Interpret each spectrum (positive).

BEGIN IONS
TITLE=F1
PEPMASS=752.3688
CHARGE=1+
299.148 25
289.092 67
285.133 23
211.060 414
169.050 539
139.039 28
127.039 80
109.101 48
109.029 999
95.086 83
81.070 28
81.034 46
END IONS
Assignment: By mass alone: 169.050 C8H9O4+, 127.039 C6H7O3+, 109.029 C6H5O2+, 95.086 C7H11+. It comes off at 8.1 min.

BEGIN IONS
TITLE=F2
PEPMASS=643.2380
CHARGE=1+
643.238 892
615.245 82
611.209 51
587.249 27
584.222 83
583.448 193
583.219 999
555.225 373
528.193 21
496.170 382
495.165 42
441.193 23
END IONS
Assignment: Likely formula C34H34N4O9 ([M+H]+, ion C34H35N4O9+). This scan alone may not settle the call. (p = 0.75). It comes off at 8.2 min.
Peaks: 495.165: C27H27O9+; 555.225: C31H31N4O6+; 583.219: C32H31N4O7+; 615.245: C33H35N4O8+; 643.238: precursor

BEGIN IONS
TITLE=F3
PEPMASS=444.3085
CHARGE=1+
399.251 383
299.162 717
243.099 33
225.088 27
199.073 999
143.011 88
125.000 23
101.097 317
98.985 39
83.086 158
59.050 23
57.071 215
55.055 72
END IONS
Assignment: Likely formula C20H43O7P ([M+NH4]+, ion C20H47NO7P+). (p = 0.88). It comes off at 8.2 min.
Peaks: 55.055: C4H7+; 57.071: C4H9+; 83.086: C6H11+; 101.097: C6H13O+; 143.011: C2H8O5P+; 199.073: C6H16O5P+; 299.162: C12H28O6P+; 399.251: C18H40O7P+

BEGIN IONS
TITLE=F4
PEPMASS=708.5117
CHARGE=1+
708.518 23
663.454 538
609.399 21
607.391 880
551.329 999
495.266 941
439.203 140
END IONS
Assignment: Losses from the precursor: C2H7N to 663.454. Formula candidates: C44H71NO4P+ (score 0.25, explains 84%). It comes off at 8.2 min.

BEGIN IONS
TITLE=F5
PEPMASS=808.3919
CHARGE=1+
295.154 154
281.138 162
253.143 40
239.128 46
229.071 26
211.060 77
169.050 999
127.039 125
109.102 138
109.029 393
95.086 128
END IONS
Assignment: By mass alone: 169.050 C8H9O4+, 127.039 C6H7O3+, 109.102 C8H13+, 109.029 C6H5O2+, 95.086 C7H11+. It comes off at 8.3 min.

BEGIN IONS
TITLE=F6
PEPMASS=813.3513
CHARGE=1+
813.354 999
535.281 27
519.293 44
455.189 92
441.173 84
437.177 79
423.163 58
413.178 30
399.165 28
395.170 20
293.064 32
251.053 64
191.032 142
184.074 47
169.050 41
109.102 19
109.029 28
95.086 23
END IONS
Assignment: By mass alone: 169.050 C8H9O4+, 109.029 C6H5O2+. It comes off at 8.3 min.

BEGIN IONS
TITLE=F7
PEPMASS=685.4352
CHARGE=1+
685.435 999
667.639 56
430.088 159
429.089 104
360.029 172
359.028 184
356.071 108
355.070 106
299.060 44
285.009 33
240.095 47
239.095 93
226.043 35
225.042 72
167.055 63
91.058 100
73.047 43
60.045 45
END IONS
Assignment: Composition C42H63NaO4P+; not identified further. Another ion of the same compound would help confirm this. It comes off at 8.3 min.

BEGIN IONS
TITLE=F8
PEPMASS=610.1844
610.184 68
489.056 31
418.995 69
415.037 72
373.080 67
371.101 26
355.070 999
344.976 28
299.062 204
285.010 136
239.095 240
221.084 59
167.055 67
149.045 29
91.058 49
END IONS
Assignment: Likely siloxane background ion. (p = 0.95). It comes off at 8.4 min.

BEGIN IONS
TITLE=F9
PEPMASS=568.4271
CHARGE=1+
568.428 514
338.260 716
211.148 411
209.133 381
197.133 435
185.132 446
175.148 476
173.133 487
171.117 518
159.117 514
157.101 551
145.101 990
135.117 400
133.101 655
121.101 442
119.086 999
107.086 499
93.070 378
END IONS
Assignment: By mass alone: 173.133 C13H17+, 171.117 C13H15+, 159.117 C12H15+, 157.101 C12H13+, 145.101 C11H13+, 135.117 C10H15+, 133.101 C10H13+, 121.101 C9H13+, 119.086 C9H11+, 107.086 C8H11+, 93.070 C7H9+. Formula candidates: C38H54N3O+ (score 0.08, explains 100%). It comes off at 8.4 min.

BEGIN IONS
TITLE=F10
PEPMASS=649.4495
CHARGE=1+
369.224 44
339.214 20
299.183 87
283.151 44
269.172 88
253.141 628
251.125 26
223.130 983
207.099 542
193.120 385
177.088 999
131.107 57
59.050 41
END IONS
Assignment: By mass alone: 131.107 C7H15O2+. It comes off at 8.4 min.

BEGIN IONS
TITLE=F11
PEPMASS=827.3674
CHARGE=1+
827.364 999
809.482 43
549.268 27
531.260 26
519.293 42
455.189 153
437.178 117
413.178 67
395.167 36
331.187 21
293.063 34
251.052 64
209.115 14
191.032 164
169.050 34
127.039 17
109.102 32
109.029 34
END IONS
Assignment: Likely formula C38H60O18 ([M+Na]+, ion C38H60NaO18+). (p = 0.85). It comes off at 8.4 min.
Peaks: 109.029: C6H5O2+; 109.102: C8H13+; 127.039: C6H7O3+; 169.050: C8H9O4+; 191.032: C8H8NaO4+; 209.115: C10H18NaO3+; 251.052: C10H12NaO6+; 293.063: C12H14NaO7+; 395.167: C18H28NaO8+; 413.178: C18H30NaO9+; 437.178: C20H30NaO9+; 455.189: C20H32NaO10+; 519.293: C27H44NaO8+; 531.260: C29H39O9+; 549.268: C27H42NaO10+; 827.364: precursor

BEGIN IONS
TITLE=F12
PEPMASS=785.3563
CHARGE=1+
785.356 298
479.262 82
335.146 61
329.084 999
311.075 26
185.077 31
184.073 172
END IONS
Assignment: Likely formula C36H58O17 ([M+Na]+, ion C36H58NaO17+). This scan alone may not settle the call. (p = 0.77). It comes off at 8.4 min.
Peaks: 184.073: C9H12O4+•; 329.084: C12H18NaO9+; 335.146: C16H24NaO6+; 479.262: C24H40NaO8+; 785.356: precursor

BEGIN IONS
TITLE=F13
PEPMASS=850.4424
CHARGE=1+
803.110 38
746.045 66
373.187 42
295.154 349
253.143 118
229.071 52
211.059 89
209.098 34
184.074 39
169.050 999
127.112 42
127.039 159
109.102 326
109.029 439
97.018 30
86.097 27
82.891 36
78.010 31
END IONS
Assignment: Likely formula C40H64O18 ([M+NH4]+, ion C40H68NO18+). (p = 0.88). It comes off at 8.5 min.
Peaks: 109.029: C6H5O2+; 109.102: C8H13+; 127.039: C6H7O3+; 127.112: C8H15O+; 169.050: C8H9O4+; 229.071: C10H13O6+; 253.143: C14H21O4+; 295.154: C16H23O5+; 373.187: C18H29O8+

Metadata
Organism listed for the study: Viridiplantae
Mass spectrometer: Orbitrap Fusion
Setting: botanical garden, adult live plants
Title: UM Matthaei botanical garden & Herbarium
Tags: Plant peptides
MassIVE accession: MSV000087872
